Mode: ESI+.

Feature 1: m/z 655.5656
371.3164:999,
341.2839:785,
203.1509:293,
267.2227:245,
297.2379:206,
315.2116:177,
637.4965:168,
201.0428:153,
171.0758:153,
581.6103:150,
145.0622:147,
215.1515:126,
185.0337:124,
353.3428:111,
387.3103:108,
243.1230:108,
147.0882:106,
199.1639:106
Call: Ion formula C43H75O4+; adduct and structure open. This scan alone may not settle the call. It comes off at 51.7 min.

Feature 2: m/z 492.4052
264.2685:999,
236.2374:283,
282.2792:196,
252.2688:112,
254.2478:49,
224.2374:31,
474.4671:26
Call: Ion formula probably C30H54NO4+. Confidence 0.57. It comes off at 52.0 min.
Peak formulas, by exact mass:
  282.2792: C18H36NO+
  264.2685: C18H34N+
  254.2478: C16H32NO+
  252.2688: C17H34N+
  236.2374: C16H30N+

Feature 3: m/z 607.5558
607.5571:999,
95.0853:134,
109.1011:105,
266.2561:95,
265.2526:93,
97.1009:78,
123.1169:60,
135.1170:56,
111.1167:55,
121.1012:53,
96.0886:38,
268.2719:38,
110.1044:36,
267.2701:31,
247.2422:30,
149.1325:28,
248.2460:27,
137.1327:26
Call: By mass alone: 149.1325 C11H17+, 137.1327 C10H17+, 135.1170 C10H15+, 123.1169 C9H15+, 121.1012 C9H13+, 111.1167 C8H15+, 109.1011 C8H13+, 97.1009 C7H13+, 95.0853 C7H11+. It comes off at 52.0 min.

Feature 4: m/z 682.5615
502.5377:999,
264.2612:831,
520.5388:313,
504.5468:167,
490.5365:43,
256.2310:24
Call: Ion formula probably C40H76NO7+. This scan alone may not settle the call. It comes off at 52.1 min.

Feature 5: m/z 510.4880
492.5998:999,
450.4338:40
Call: Ion formula probably C32H64NO3+. This scan alone may not settle the call. Much of the strong signal is not assigned to this ion. It comes off at 52.2 min.

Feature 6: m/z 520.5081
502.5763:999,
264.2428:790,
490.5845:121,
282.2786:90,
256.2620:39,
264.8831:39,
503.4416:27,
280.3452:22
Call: Ion formula C34H66NO2+; adduct and structure open. This scan alone may not settle the call. Much of the strong signal is not assigned to this ion. It comes off at 52.2 min.

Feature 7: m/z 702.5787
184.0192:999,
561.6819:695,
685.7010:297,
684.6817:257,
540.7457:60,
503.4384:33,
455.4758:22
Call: Ion formula probably C40H78NO8+. What was isolated is the M+2 isotope of that ion. It comes off at 52.3 min.

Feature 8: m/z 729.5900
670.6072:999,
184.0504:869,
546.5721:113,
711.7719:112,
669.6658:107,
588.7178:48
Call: Ion formula probably C41H82N2O6P+. This scan alone may not settle the call. It comes off at 52.7 min.

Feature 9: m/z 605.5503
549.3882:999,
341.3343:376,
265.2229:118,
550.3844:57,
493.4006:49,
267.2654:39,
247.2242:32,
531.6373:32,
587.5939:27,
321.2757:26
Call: Ion formula C39H73O4+; adduct and structure open. This scan alone may not settle the call. Much of the strong signal is not assigned to this ion. It comes off at 52.8 min.

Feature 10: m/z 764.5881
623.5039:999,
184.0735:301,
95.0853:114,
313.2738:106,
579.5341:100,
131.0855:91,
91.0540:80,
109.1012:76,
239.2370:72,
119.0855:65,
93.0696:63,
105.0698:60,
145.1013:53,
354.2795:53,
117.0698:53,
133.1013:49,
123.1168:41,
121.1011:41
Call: By mass alone: 145.1013 C11H13+, 131.0855 C10H11+, 119.0855 C9H11+, 117.0698 C9H9+, 109.1012 C8H13+, 105.0698 C8H9+, 95.0853 C7H11+, 93.0696 C7H9+, 91.0540 C7H7+. It comes off at 53.0 min.

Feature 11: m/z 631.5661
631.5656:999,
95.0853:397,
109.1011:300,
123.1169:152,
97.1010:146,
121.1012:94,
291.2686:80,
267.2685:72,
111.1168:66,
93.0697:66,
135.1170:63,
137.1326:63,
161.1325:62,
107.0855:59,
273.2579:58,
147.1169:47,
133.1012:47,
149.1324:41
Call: Likely formula C41H76O5 ([M+H-H2O]+, ion C41H75O4+). Class: Glycerolipids. Confidence 0.88. It comes off at 53.0 min.
Peak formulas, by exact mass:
  631.5656: C41H75O4+ precursor
  291.2686: C20H35O+
  273.2579: C20H33+
  267.2685: C18H35O+
  161.1325: C12H17+
  149.1324: C11H17+
  147.1169: C11H15+
  137.1326: C10H17+
  135.1170: C10H15+
  133.1012: C10H13+
  123.1169: C9H15+
  121.1012: C9H13+
  111.1168: C8H15+
  109.1011: C8H13+
  107.0855: C8H11+
  97.1010: C7H13+
  95.0853: C7H11+
  93.0697: C7H9+

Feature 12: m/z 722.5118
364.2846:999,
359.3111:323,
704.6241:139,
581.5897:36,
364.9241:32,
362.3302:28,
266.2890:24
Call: Ion formula C41H73NO7P+; adduct and structure open. Class: Glycerophospholipids. This scan alone may not settle the call. Confidence 0.98. It comes off at 53.5 min.
Peak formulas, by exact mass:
  364.2846: C22H38NO3+

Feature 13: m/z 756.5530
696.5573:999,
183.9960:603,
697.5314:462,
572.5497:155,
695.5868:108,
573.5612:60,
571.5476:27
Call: Ion formula probably C42H79NO8P+. This scan alone may not settle the call. It comes off at 53.7 min.

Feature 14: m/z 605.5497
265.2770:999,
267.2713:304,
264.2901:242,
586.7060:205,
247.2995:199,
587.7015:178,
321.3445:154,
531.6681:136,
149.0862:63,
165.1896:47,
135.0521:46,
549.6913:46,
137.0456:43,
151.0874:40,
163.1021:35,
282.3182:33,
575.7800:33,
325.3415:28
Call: Ion formula probably C39H73O4+. This scan alone may not settle the call. Much of the strong signal is not assigned to this ion. It comes off at 54.0 min.

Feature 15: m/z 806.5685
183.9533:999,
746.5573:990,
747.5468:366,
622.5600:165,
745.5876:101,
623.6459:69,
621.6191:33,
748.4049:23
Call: Ion formula probably C46H81NO8P+. This scan alone may not settle the call. Much of the strong signal is not assigned to this ion. It comes off at 54.1 min.

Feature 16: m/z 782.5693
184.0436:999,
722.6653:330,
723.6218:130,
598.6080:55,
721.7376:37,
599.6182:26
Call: Ion formula probably C44H81NO8P+. Class: Glycerophospholipids. Confidence 0.82. It comes off at 54.5 min.

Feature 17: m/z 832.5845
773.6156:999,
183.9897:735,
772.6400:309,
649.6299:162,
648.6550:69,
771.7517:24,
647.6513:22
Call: Ion formula probably C48H83NO8P+. It comes off at 54.6 min.

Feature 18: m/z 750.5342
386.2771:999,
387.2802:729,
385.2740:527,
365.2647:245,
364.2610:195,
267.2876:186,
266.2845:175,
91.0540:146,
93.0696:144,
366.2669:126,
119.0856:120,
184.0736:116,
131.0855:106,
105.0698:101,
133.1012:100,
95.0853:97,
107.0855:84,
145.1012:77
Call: By mass alone: 145.1012 C11H13+, 133.1012 C10H13+, 131.0855 C10H11+, 119.0856 C9H11+, 107.0855 C8H11+, 105.0698 C8H9+, 95.0853 C7H11+, 93.0696 C7H9+, 91.0540 C7H7+. It comes off at 54.9 min.

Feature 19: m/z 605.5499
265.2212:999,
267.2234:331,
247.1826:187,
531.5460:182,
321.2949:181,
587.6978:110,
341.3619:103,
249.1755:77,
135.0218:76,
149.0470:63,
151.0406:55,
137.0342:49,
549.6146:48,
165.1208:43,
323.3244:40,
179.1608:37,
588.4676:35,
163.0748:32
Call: Ion formula probably C39H73O4+. It comes off at 55.0 min.

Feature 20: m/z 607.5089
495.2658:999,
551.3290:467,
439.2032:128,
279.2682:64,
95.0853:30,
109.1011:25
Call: Ion formula probably C41H67O3+. This ion alone may not settle the call. Much of the strong signal is not assigned to this ion. It comes off at 55.0 min.

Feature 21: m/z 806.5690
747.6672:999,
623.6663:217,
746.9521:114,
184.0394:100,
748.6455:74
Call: Ion formula probably C46H81NO8P+. Much of the strong signal is not assigned to this ion. It comes off at 55.2 min.

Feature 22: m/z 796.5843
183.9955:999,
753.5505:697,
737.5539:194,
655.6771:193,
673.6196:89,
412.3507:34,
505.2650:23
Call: Ion formula probably C45H83NO8P+. This scan alone may not settle the call. It comes off at 55.2 min.

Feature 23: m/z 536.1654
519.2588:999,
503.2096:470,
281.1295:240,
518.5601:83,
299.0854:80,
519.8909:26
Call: Reads as siloxane background ion. This scan alone may not settle the call. Confidence 0.93. It comes off at 55.2 min.

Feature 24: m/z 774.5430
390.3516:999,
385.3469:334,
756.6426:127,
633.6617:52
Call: Ion formula C45H77NO7P+; adduct and structure open. Class: Glycerophospholipids. This scan alone may not settle the call. Confidence 0.98. It comes off at 55.2 min.
Peak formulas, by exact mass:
  385.3469: C27H45O+

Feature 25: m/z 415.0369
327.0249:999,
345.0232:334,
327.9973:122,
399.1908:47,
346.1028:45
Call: Reads as inorganic or metal-containing ion. This scan alone may not settle the call. Confidence 0.78. It comes off at 55.3 min.

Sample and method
Sample origin: Homo sapiens
Mass spectrometer: LTQ Orbitrap Velos
Preparation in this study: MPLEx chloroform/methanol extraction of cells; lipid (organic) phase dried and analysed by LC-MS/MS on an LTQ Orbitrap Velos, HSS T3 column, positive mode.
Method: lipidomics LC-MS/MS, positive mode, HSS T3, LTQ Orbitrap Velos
Treatment: icMERS-CoV infection
Material: primary lung fibroblasts
Time: 36 h
Data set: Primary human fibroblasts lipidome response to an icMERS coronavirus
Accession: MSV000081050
